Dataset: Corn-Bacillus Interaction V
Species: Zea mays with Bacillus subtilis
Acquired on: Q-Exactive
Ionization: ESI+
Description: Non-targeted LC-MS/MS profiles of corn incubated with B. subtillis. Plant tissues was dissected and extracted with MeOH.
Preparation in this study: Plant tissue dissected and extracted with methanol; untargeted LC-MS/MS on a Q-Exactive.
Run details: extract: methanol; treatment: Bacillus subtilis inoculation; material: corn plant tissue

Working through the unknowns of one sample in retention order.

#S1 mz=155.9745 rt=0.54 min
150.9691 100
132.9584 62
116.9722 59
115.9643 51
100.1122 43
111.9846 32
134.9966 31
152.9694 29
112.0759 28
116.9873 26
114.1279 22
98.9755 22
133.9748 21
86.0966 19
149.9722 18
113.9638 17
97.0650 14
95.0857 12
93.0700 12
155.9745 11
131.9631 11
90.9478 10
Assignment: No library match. No confident formula. Mass differences fit C2H2O to 113.9638, CO2 to 111.9846.

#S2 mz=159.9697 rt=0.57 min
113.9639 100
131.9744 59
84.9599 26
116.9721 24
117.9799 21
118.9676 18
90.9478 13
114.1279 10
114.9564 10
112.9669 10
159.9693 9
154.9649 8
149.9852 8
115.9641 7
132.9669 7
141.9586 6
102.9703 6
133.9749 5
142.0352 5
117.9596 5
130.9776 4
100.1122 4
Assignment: Reads as inorganic or metal-containing ion.

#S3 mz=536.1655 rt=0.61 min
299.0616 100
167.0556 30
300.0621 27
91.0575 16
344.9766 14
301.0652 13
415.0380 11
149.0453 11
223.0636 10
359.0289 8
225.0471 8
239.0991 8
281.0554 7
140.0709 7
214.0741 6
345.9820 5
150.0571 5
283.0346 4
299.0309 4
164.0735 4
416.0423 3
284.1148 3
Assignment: Reads as siloxane background ion.

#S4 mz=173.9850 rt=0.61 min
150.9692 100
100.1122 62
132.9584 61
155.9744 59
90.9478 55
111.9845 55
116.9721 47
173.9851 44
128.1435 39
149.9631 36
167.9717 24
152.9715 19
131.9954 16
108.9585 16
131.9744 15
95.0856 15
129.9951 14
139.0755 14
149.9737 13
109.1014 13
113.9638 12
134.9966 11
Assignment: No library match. No confident formula. Mass differences fit H2O to 155.9744, C2H2O to 131.9744, CO2 to 129.9951, C2H4O2 to 113.9638.

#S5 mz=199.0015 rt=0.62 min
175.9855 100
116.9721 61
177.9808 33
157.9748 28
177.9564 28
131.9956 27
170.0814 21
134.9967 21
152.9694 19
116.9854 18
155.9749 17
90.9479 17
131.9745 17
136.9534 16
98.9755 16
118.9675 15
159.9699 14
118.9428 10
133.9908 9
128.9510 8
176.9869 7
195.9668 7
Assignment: Reads as inorganic or metal-containing ion.

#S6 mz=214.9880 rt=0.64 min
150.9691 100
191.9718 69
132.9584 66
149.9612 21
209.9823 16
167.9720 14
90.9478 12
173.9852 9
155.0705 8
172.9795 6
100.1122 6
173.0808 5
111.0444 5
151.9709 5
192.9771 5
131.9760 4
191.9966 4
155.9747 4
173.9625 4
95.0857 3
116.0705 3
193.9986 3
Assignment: Reads as inorganic or metal-containing ion.

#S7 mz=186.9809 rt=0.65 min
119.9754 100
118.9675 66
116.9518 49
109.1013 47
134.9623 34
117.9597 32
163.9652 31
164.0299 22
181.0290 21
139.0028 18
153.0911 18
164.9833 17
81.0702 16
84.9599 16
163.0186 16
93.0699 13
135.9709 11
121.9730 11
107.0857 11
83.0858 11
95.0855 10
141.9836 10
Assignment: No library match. No confident formula.

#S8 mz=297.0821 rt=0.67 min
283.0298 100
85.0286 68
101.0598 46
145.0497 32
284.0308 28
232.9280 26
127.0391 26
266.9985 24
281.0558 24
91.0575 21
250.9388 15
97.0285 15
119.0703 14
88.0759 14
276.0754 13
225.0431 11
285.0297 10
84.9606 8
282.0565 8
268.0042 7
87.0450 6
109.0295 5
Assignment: Likely formula C10H16O10 ([M+H]+, ion C10H17O10+). Much of the strong signal is not assigned to this ion.

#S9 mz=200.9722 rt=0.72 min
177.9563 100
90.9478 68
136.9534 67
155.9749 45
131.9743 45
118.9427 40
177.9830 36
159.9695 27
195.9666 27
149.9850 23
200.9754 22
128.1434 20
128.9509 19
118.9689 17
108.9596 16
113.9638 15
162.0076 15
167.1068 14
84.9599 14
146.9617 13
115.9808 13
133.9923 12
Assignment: Reads as inorganic or metal-containing ion.

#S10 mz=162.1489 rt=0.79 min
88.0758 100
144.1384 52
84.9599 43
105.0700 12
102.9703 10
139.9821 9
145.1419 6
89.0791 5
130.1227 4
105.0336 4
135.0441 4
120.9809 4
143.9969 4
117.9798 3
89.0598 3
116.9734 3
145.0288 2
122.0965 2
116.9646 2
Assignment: Likely formula C8H19NO2 ([M+H]+, ion C8H20NO2+).
Peak formulas, by exact mass: 144.1384 C8H18NO+ (loss of H2O) | 130.1227 C7H16NO+ (loss of CH4O) | 88.0758 C4H10NO+ (loss of C4H10O)
Ranked candidates for C8H19NO2 [M+H]+: CC(C)CCNC(C)C(O)O (in silico): 13% | CCCCCNC(C)C(O)O (in silico): 3% | none of these: 84%

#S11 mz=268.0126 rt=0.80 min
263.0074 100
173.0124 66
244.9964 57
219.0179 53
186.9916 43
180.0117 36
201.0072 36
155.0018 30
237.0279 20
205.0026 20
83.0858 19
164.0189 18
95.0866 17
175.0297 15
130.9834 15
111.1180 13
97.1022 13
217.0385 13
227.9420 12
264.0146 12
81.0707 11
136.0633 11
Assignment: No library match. No confident formula.

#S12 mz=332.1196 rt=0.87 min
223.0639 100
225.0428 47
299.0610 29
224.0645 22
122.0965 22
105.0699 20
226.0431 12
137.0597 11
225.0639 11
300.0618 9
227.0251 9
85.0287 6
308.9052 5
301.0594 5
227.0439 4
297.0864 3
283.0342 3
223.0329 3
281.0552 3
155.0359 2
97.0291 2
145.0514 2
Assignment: Reads as siloxane background ion.

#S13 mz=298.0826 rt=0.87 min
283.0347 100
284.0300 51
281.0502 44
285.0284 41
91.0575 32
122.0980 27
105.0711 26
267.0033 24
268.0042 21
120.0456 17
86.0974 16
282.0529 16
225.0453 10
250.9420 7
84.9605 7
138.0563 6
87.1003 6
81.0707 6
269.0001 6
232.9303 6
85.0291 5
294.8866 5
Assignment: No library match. No confident formula. By mass alone: 86.0974 C5H12N+, 85.0291 C4H5O2+, 81.0707 C6H9+. Commonly read as 86.0974 (leucine or isoleucine immonium), though other structures fit.

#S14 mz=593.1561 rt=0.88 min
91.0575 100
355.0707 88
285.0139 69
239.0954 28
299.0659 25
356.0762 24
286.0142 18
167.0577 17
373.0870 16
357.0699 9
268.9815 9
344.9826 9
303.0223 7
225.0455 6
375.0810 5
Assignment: Reads as siloxane background ion.

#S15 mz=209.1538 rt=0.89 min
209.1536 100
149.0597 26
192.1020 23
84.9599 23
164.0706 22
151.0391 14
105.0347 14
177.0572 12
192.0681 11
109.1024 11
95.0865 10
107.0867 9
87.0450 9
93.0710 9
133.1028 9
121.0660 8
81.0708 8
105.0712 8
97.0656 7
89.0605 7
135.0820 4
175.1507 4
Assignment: Best ion formula, uncertain: C13H21O2+. Much of the strong signal is not assigned to this ion.

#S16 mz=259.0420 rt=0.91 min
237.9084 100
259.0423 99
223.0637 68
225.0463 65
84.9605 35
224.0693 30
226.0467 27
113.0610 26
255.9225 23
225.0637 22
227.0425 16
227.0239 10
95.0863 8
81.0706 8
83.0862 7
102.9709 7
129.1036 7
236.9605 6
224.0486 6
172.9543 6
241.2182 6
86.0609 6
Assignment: Best ion formula, uncertain: C8H12NaO8+. A better scan would help confirm this. Much of the strong signal is not assigned to this ion.

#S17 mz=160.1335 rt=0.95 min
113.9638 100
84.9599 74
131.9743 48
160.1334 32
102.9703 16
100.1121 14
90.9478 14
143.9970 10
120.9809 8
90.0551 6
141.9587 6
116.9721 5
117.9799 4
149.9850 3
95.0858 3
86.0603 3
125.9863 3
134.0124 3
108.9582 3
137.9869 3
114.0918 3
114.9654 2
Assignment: Best ion formula, uncertain: C8H18NO2+. Much of the strong signal is not assigned to this ion.

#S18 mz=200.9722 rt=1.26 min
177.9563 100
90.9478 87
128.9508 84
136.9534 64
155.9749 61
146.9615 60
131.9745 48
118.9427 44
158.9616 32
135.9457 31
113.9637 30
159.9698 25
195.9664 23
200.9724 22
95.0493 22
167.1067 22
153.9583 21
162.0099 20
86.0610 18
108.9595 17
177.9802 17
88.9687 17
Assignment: Reads as inorganic or metal-containing ion.

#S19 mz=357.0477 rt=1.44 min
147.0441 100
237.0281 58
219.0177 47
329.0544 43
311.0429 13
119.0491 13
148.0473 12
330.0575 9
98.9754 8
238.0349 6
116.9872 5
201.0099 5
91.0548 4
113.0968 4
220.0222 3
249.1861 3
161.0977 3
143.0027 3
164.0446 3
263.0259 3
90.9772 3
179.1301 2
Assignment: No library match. No confident formula. Mass differences fit CO to 329.0544, CH2O2 to 311.0429.

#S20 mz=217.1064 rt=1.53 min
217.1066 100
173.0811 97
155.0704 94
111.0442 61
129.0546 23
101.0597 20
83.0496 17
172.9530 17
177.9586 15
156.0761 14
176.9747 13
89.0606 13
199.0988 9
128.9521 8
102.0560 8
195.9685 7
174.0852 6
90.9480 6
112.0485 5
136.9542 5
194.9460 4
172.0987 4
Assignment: Tentatively Lactone G (AA-DEG), O=C1CCCCC(=O)OCCOCCO1 (C10H16O5, [M+H]+).
Peak formulas, by exact mass: 217.1066 C10H17O5+ precursor | 173.0811 C8H13O4+ (loss of C2H4O) | 155.0704 C8H11O3+ (loss of C2H6O2) | 129.0546 C6H9O3+ (loss of C4H8O2) | 111.0442 C6H7O2+ | 101.0597 C5H9O2+ | 89.0606 C4H9O2+ | 83.0496 C5H7O+
Ranked candidates for C10H16O5 [M+H]+: Lactone G (AA-DEG), O=C1CCCCC(=O)OCCOCCO1: 60% | none of these: 40%

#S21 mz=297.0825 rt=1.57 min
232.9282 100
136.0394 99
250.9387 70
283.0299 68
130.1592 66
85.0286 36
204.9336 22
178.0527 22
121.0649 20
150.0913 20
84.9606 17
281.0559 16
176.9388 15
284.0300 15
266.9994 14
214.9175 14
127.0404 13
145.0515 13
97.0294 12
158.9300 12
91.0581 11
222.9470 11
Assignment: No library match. No confident formula. By mass alone: 97.0294 C5H5O2+, 85.0286 C4H5O2+.

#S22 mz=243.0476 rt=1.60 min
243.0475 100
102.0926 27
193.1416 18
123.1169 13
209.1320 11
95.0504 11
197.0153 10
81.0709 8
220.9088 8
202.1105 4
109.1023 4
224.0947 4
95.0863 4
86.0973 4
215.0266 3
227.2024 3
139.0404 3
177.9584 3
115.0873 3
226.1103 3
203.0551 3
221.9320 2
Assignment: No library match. No confident formula.
